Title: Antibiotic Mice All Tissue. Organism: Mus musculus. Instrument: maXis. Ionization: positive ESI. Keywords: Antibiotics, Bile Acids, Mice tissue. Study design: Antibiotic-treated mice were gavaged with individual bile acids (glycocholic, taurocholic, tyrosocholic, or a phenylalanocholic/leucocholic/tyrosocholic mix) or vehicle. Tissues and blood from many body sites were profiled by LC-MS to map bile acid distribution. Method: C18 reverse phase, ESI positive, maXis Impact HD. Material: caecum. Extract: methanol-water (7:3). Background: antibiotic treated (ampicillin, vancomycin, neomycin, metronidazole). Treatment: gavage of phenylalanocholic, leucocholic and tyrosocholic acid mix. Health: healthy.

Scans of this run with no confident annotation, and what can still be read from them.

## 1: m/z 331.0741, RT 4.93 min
<10%:
97.0922 107.0776 121.0606 131.0889 133.0133 142.0811 147.0830 147.1160 154.0678 155.0876 163.1190 166.0609 167.0735 170.0572 171.0653 186.0411 195.0661 200.0463 201.0414 223.1464 230.0521 275.1609 281.1459 315.0536
10-50%:
182.0601 [C12H8NO+] 194.0593 [C13H8NO+] 229.0466
>50%:
228.0471 [C13H10NOS+]
Annotation: Tentative composition C16H15N2O4S+. Confidence 0.64.

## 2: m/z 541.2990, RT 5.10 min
<10%:
84.0445 [C4H6NO+] 110.0331 130.1066 152.0840 180.0962 207.1122 [C11H15N2O2+] 208.1524 243.1232 264.1327 [C13H18N3O3+] 266.1521 382.2083
10-50%:
110.0741 116.0702 [C5H10NO2+] 120.0807 129.1001 140.1088 147.0810 [C10H11O+] 147.1126 [C6H15N2O2+] 159.0883 191.1146 207.1487 [C12H19N2O+] 213.1316 252.1809 [C11H26NO5+] 263.1335 [C9H19N4O5+] 279.1674 457.2953
>50%:
138.0909 [C8H12NO+] 251.1738 [C14H23N2O2+]
Annotation: Tentative composition C29H41N4O6+. This scan alone may not settle the call. Confidence 0.70.

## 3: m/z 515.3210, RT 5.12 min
<10%:
84.0844 86.0983 105.0688 [C8H9+] 107.0898 113.1147 116.0732 120.0844 129.1020 [C6H13N2O+] 136.0746 [C8H10NO+] 141.0193 158.0879 165.0175 183.1201 187.1448 188.1475 195.1019 197.1293 205.9869 243.1231 261.0953 288.1703 400.2555 401.1267
10-50%:
112.1114 [C7H14N+] 146.0981 260.1829 287.1741 [C17H23N2O2+]
>50%:
259.1809 [C16H23N2O+]
Annotation: C28H43N4O5+; most likely C28H42N4O5 as [M+H]+. No structure assigned. Likely class: Carboxylic acids and derivatives. Confidence 0.79.

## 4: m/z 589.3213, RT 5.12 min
<10%:
86.0996 116.0710 [C5H10NO2+] 129.0988 130.0632 136.0762 [C8H10NO+] 151.0731 187.1421 200.1434 [C14H18N+] 205.1049 218.1523 228.1649 229.1556 237.1459 246.1293 271.1827 289.1469 289.1889 [C17H25N2O2+] 295.1579 315.1247 316.1323 [C21H18NO2+] 334.1808 [C22H24NO2+] 415.2236 [C23H31N2O5+] 443.2320 587.3062
10-50%:
176.1056 221.1002 333.1805 [C18H25N2O4+]
>50%:
220.0952 [C10H12N4O2+•]
Annotation: Tentative composition C30H45N4O8+. This spectrum alone may not be enough to confirm it. Confidence 0.64.
Possible structures for C15H22N2O4 [2M+H]+ (probability): H-Tyr-Leu-OH, CC(C)CC(NC(=O)C(N)Cc1ccc(O)cc1)C(=O)O 0.18 | H-Tyr-Ile-OH, CCC(C)C(NC(=O)C(N)Cc1ccc(O)cc1)C(=O)O 0.15 | none of these 0.67

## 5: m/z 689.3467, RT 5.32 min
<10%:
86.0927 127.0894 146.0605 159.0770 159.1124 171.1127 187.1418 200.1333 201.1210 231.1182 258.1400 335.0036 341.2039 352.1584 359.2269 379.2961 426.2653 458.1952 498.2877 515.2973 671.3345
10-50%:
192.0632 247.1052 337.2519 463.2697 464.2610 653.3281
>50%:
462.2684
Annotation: Fragments with one fitting formula: 159.1124 C7H15N2O2+. Candidate ion formulas, none certain: C37H49N6O5S+ 0.09.

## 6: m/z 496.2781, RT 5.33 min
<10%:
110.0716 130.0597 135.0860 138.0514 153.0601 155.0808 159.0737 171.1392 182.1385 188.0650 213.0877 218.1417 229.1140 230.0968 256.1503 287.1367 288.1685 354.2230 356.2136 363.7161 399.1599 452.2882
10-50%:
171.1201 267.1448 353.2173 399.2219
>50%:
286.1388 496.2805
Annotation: Losses from the precursor: CO2 to 452.2882.

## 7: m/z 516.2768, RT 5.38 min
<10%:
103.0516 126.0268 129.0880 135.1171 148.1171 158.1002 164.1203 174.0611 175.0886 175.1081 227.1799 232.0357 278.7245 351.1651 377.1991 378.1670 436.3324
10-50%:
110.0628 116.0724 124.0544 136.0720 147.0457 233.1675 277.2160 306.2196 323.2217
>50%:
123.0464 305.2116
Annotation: Fragments with one fitting formula: 135.1171 C10H15+.

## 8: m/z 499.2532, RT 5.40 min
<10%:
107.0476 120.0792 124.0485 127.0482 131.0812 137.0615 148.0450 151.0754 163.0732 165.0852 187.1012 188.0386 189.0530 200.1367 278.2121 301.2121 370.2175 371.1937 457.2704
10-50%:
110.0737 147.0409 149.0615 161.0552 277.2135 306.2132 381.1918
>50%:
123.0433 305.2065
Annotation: Fragments with one fitting formula: 151.0754 C9H11O2+, 131.0812 C5H11N2O2+.
